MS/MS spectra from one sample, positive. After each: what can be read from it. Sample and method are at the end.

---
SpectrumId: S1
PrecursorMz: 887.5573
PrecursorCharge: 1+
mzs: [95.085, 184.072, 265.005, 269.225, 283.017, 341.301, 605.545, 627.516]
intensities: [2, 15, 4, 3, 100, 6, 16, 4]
C45H85NaO13P+; most likely C45H85O13P as [M+Na]+. No structure assigned. Likely class: Glycerophospholipids. A better scan would help confirm this. Elutes at 1989 s.
Peak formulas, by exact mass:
- m/z 341.301 C21H41O3+

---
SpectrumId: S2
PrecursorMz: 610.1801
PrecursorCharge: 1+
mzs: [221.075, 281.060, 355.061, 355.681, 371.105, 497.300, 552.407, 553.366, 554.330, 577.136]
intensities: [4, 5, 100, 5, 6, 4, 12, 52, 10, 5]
Reads as siloxane background ion. A better scan would help confirm this. Elutes at 2840 s.

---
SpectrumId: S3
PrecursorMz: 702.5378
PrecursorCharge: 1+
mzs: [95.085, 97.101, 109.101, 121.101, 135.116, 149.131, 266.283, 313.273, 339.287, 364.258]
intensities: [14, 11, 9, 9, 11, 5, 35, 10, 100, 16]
C39H77NO7P+; most likely C39H76NO7P as [M+H]+. No structure assigned. Likely class: Glycerophospholipids. A better scan would help confirm this. Elutes at 2875 s.
Peak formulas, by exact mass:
- m/z 339.287 C21H39O3+
- m/z 313.273 C19H37O3+
- m/z 266.283 C18H36N+
- m/z 149.131 C11H17+
- m/z 135.116 C10H15+
- m/z 121.101 C9H13+
- m/z 109.101 C8H13+
- m/z 97.101 C7H13+
- m/z 95.085 C7H11+

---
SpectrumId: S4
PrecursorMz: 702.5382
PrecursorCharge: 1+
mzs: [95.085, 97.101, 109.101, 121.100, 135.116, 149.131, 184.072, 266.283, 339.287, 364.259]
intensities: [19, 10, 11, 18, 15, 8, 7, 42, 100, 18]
C39H77NO7P+; most likely C39H76NO7P as [M+H]+. No structure assigned. Likely class: Glycerophospholipids. A better scan would help confirm this. Elutes at 3002 s.
Peak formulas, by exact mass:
- m/z 339.287 C21H39O3+
- m/z 266.283 C18H36N+
- m/z 184.072 C5H15NO4P+
- m/z 149.131 C11H17+
- m/z 135.116 C10H15+
- m/z 121.100 C9H13+
- m/z 109.101 C8H13+
- m/z 97.101 C7H13+
- m/z 95.085 C7H11+

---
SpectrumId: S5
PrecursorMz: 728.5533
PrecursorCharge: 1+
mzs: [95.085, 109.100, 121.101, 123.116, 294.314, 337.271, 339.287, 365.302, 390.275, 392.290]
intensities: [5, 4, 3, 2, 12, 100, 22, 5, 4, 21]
Ion formula probably C41H79NO7P+. A better scan would help confirm this. Elutes at 3008 s.
Peak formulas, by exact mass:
- m/z 365.302 C23H41O3+
- m/z 339.287 C21H39O3+
- m/z 337.271 C21H37O3+
- m/z 294.314 C20H40N+
- m/z 95.085 C7H11+

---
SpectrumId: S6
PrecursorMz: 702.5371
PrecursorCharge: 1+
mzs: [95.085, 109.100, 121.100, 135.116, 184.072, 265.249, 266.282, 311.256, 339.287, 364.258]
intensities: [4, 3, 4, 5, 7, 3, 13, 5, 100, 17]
Ion formula probably C39H77NO7P+. A better scan would help confirm this. Elutes at 3066 s.
Peak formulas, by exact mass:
- m/z 339.287 C21H39O3+
- m/z 311.256 C19H35O3+
- m/z 266.282 C18H36N+
- m/z 184.072 C5H15NO4P+
- m/z 135.116 C10H15+
- m/z 121.100 C9H13+

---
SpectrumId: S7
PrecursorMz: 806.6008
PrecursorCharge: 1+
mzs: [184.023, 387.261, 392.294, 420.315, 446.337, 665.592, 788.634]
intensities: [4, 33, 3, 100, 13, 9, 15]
Composition C47H85NO7P+; not identified further. Likely class: Glycerophospholipids. A better scan would help confirm this. Elutes at 3235 s.
Peak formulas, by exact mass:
- m/z 665.592 C42H82O3P+
- m/z 446.337 C24H49NO4P+
- m/z 387.261 C21H40O4P+

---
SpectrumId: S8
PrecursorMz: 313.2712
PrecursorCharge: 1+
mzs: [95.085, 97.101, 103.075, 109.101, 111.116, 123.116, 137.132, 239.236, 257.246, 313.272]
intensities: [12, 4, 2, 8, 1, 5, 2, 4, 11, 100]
Tentatively the lipid MG 16:0 (C19H38O4, [M+H-H2O]+). A better scan would help confirm this. Elutes at 3417 s.
Peak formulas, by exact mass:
- m/z 313.272 precursor
- m/z 257.246 C16H33O2+ (loss of C3H4O)
- m/z 239.236 C16H31O+ (loss of C3H6O2)
- m/z 137.132 C10H17+
- m/z 123.116 C9H15+
- m/z 111.116 C8H15+
- m/z 109.101 C8H13+
- m/z 103.075 C5H11O2+
- m/z 97.101 C7H13+
- m/z 95.085 C7H11+

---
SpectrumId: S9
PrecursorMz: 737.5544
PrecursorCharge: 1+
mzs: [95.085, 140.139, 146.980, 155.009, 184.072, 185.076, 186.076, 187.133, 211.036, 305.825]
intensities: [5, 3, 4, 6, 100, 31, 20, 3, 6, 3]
Likely the lipid SM 37:5;O2 (C42H77N2O6P, [M+H]+). Elutes at 3476 s.
Peak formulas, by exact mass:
- m/z 184.072 C5H15NO4P+
- m/z 95.085 C7H11+

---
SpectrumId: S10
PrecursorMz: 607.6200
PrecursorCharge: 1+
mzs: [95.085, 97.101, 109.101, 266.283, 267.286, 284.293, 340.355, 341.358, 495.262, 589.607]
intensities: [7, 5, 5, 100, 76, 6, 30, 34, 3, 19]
Ion formula probably C40H80NO2+. What was isolated is the M+1 isotope of that ion. Elutes at 3477 s.

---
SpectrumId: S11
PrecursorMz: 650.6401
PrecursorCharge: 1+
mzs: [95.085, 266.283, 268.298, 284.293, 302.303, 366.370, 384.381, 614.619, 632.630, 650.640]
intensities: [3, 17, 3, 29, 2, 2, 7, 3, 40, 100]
Tentatively the lipid Cer 42:1;O2 (C42H83NO3, [M+H]+). Elutes at 3501 s.
Peak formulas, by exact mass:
- m/z 650.640 precursor
- m/z 632.630 C42H82NO2+ (loss of H2O)
- m/z 614.619 C42H80NO+ (loss of 2 H2O)
- m/z 384.381 C24H50NO2+
- m/z 366.370 C24H48NO+
- m/z 302.303 C18H40NO2+
- m/z 284.293 C18H38NO+
- m/z 268.298 C18H38N+
- m/z 266.283 C18H36N+
- m/z 95.085 C7H11+

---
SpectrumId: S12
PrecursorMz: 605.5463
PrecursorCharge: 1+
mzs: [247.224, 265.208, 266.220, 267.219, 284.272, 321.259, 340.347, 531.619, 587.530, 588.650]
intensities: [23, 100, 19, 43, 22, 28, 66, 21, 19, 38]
Composition C39H73O4+; not identified further. A better scan would help confirm this. Elutes at 3555 s.

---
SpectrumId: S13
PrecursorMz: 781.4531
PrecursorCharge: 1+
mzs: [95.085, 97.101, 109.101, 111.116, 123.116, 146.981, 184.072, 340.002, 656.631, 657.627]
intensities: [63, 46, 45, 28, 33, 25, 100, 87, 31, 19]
By mass alone: 111.116 C8H15+, 97.101 C7H13+. No formula scored well. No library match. Elutes at 3611 s.

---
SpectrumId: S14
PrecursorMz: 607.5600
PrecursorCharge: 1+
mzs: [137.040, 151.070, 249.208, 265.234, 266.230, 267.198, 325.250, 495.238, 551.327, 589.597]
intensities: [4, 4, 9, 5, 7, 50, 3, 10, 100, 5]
Composition C39H75O4+; not identified further. A better scan would help confirm this. Elutes at 3616 s.

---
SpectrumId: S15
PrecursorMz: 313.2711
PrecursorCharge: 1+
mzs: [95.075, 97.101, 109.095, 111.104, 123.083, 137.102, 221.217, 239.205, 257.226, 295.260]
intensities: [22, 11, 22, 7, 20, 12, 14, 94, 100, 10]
Ion formula probably C19H37O3+. Some main peaks are unassigned, so the spectrum may be mixed. Elutes at 3617 s.

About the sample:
Source: Homo sapiens
Mass spectrometer: LTQ Orbitrap Velos
Preparation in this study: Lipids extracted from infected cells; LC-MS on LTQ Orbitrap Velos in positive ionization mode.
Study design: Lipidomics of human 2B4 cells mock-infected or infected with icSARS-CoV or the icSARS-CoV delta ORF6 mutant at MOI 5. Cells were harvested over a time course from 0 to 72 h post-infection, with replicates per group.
Time: 36 h post-infection
Treatment: icSARS-CoV delta ORF6 mutant infection
Material: cells
Dose: MOI 5
Method: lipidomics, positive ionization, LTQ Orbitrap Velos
Strain: 2B4
Project: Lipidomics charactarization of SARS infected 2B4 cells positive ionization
